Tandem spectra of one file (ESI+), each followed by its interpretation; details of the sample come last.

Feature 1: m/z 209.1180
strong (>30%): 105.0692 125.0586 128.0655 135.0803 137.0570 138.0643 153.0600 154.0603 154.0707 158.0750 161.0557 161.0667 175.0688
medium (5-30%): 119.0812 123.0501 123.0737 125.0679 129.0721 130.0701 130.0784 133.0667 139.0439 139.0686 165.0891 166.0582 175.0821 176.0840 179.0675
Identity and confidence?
Ion formula probably C12H17O3+. Much of the strong signal is not assigned to this ion. It comes off at 265 s.

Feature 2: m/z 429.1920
strong (>30%): 397.1624 [C21H26NaO6+ (CH4O lost)] 429.1896 [C22H30NaO7+ precursor]
medium (5-30%): 398.1665 411.1737 [C22H28NaO6+ (H2O lost)] 411.1949
What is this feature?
Ion formula probably C22H30NaO7+. It comes off at 279 s.

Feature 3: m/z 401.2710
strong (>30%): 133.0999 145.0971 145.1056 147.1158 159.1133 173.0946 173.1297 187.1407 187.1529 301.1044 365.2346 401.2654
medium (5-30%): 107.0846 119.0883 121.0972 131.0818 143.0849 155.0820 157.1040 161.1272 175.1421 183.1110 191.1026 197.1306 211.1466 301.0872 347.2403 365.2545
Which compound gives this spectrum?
Ion formula probably C25H37O4+. A better scan would help confirm this. Much of the strong signal is not assigned to this ion. It comes off at 280 s.

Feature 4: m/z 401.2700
strong (>30%): 105.0706 [C8H9+] 107.0858 [C8H11+] 117.0715 [C9H9+] 119.0849 [C9H11+] 131.0835 133.1030 [C10H13+] 145.0952 145.1041 155.0857 [C12H11+]
medium (5-30%): 105.0637 121.0647 [C8H9O+] 121.0938 121.1029 [C9H13+] 129.0675 129.0743 133.0937 141.0700 [C11H9+] 143.0752 143.0837 [C11H11+] 143.0928 146.1045 147.1187 [C11H15+] 156.0910 157.1035 158.1086 159.1170 [C12H15+] 181.0966 183.1207
Best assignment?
Ion formula probably C25H37O4+. A better scan would help confirm this. It comes off at 280 s.

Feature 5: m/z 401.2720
strong (>30%): 105.0731 117.0708 [C9H9+] 119.0850 [C9H11+] 121.1020 [C9H13+] 129.0701 [C10H9+] 131.0859 [C10H11+] 133.1025 [C10H13+] 143.0798 143.0888 145.0994 [C11H13+] 147.1199 155.0862 [C12H11+]
medium (5-30%): 105.0642 106.0737 107.0875 115.0565 120.0848 141.0704 [C11H9+] 142.0815 145.0643 [C10H9O+] 145.1115 146.1073 156.0879 157.0958 159.1185 [C12H15+] 164.0203 171.1226 173.0977 [C12H13O+]
Best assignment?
Ion formula probably C25H37O4+. A better scan would help confirm this. It comes off at 281 s.

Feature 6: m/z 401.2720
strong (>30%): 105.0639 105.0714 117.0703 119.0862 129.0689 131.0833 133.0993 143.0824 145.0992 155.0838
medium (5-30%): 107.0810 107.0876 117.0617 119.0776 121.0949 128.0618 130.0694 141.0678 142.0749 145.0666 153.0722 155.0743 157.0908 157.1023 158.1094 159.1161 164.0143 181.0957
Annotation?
Ion formula probably C25H37O4+. Much of the strong signal is not assigned to this ion. It comes off at 283 s.

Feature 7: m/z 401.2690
strong (>30%): 133.1016 [C10H13+] 145.1050 159.1160 [C12H15+] 173.0956 [C12H13O+] 173.1330 [C13H17+] 187.1511 365.2495 [C25H33O2+ (2 H2O lost)] 401.2711 [C25H37O4+ precursor]
medium (5-30%): 119.0857 [C9H11+] 121.1023 [C9H13+] 131.0866 [C10H11+] 135.1209 143.0862 [C11H11+] 145.0959 147.1192 155.0825 155.0928 157.1037 161.1283 171.1229 181.1030 [C14H13+] 183.1179 [C14H15+] 185.1342 [C14H17+] 197.1295 199.1488 [C15H19+] 223.1496 [C17H19+] 237.1704 383.2562 [C25H35O3+ (H2O lost)]
Identity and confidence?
Ion formula probably C25H37O4+. A better scan would help confirm this. It comes off at 286 s.

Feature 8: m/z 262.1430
strong (>30%): 121.0635 [C8H9O+] 149.0955 [C10H13O+]
medium (5-30%): 105.0725 107.0456 109.0642 [C7H9O+] 122.0661 123.0378 123.0471 131.0847 [C10H11+] 150.0980 152.0647 152.0756 159.0778 162.0605 176.0723 [C10H10NO2+ (C5H10O lost)] 177.0820 177.0926 [C11H13O2+ (C4H7NO lost)] 178.0919 179.0892 191.0987 193.1106 206.1198 [C12H16NO2+ (C3H4O lost)] 207.0769 207.0890 208.1027
weak (<5%): 135.0793 [C9H11O+] 204.1053 208.0900
Annotation?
Ion formula probably C15H20NO3+. It comes off at 287 s.

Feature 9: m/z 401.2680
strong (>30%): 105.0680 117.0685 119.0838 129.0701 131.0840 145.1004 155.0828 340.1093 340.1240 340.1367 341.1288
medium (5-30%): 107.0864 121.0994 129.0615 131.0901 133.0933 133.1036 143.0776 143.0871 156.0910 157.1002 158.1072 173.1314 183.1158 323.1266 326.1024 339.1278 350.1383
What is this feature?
Ion formula probably C25H37O4+. Much of the strong signal is not assigned to this ion. It comes off at 287 s.

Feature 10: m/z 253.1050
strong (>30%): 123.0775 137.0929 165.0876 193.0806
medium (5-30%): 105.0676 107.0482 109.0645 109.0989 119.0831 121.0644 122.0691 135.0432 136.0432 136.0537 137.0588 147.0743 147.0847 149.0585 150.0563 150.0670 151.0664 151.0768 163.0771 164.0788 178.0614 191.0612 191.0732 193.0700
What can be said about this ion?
Ion formula probably C13H17O5+. Much of the strong signal is not assigned to this ion. It comes off at 289 s.

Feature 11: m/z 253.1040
strong (>30%): 165.0913 [C10H13O2+ (C3H4O3 lost)] 193.0865 [C11H13O3+ (C2H4O2 lost)]
medium (5-30%): 123.0806 [C8H11O+] 137.0956 [C9H13O+] 151.0776 194.0903 205.0856 [C12H13O3+ (CH4O2 lost)] 235.0974 [C13H15O4+ (H2O lost)]
weak (<5%): 137.0582 [C8H9O2+] 139.1145 191.0758
Identity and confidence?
C13H17O5+; most likely C13H16O5 as [M+H]+. No structure assigned. It comes off at 290 s.

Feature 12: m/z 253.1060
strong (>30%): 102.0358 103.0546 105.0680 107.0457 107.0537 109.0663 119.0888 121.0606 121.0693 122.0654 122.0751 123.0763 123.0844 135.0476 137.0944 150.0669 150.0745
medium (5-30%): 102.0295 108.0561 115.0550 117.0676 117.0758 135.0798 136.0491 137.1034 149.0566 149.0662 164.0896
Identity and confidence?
Ion formula probably C13H17O5+. Much of the strong signal is not assigned to this ion. It comes off at 291 s.

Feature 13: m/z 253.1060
strong (>30%): 165.0927 [C10H13O2+ (C3H4O3 lost)] 193.0880 [C11H13O3+ (C2H4O2 lost)]
medium (5-30%): 137.0600 [C8H9O2+] 137.0964 [C9H13O+] 151.0758 [C9H11O2+] 191.0708 [C11H11O3+ (C2H6O2 lost)] 194.0865 194.0976 235.0993 [C13H15O4+ (H2O lost)]
What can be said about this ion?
C13H17O5+; most likely C13H16O5 as [M+H]+. No structure assigned. It comes off at 293 s.

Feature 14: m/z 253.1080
strong (>30%): 119.0864 [C9H11+] 123.0810 [C8H11O+] 137.0964 [C9H13O+] 164.0841 165.0947 193.0876 [C11H13O3+ (C2H4O2 lost)]
medium (5-30%): 105.0675 107.0509 [C7H7O+] 109.0634 [C7H9O+] 109.1047 121.0661 [C8H9O+] 122.0663 122.0763 135.0392 135.0484 136.0478 137.0549 137.0637 138.1007 147.0751 147.0829 150.0697 151.0789 165.0553 [C9H9O3+ (C4H8O2 lost)] 165.0849 178.0632 191.0630 191.0760
What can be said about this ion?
Ion formula probably C13H17O5+. A better scan would help confirm this. It comes off at 294 s.

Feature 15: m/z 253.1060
strong (>30%): 165.0896 [C10H13O2+ (C3H4O3 lost)] 193.0851 [C11H13O3+ (C2H4O2 lost)]
medium (5-30%): 123.0787 [C8H11O+] 137.0950 [C9H13O+] 151.0771 [C9H11O2+] 194.0892 235.0948 [C13H15O4+ (H2O lost)]
weak (<5%): 191.0727 205.0847 [C12H13O3+ (CH4O2 lost)]
Which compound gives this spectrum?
C13H17O5+; most likely C13H16O5 as [M+H]+. No structure assigned. It comes off at 295 s.

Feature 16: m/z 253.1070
strong (>30%): 165.0890 193.0842 [C11H13O3+ (C2H4O2 lost)]
medium (5-30%): 137.0944 [C9H13O+] 139.1101 [C9H15O+] 151.0737 [C9H11O2+] 194.0860 235.0931
weak (<5%): 123.0796 [C8H11O+] 191.0714 [C11H11O3+ (C2H6O2 lost)] 235.1049
Identity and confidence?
C13H17O5+; most likely C13H16O5 as [M+H]+. No structure assigned. It comes off at 296 s.

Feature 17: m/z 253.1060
strong (>30%): 122.0722 123.0802 [C8H11O+] 137.0945 [C9H13O+] 165.0906 [C10H13O2+ (C3H4O3 lost)]
medium (5-30%): 107.0485 [C7H7O+] 109.0613 109.1001 [C8H13+] 119.0858 [C9H11+] 121.0627 123.0723 135.0397 136.0533 137.0500 137.0581 [C8H9O2+] 147.0777 150.0662 151.0674 151.0766 [C9H11O2+] 163.0698 164.0770 164.0870 178.0617 191.0592 191.0706 [C11H11O3+ (C2H6O2 lost)] 192.0784 193.0787 193.0907 212.0799
What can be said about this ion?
Ion formula probably C13H17O5+. It comes off at 296 s.

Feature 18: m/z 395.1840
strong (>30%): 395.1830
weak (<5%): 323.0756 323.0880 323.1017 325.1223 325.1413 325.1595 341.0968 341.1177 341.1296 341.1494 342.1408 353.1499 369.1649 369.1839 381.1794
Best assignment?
Ion formula probably C22H28NaO5+. Another ion of the same compound would help confirm this. It comes off at 296 s.

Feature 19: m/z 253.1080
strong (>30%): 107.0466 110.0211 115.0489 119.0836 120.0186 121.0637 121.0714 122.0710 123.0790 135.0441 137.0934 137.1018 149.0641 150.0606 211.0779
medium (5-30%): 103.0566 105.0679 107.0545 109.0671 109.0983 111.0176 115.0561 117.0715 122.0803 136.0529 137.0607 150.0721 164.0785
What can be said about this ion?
Ion formula probably C13H17O5+. Much of the strong signal is not assigned to this ion. It comes off at 298 s.

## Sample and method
Organism listed for the study: Fungi
MS platform: Xevo G2-S QTof
Method: Xevo G2-S QTof, reverse phase C18, ESI positive
Medium: solid medium
Extract: ethyl acetate (100%), C18 solid phase extraction
Material: fungal culture extract
Title: Fungi from Brazilian Amazon
Tags: Brazilian, Amazon
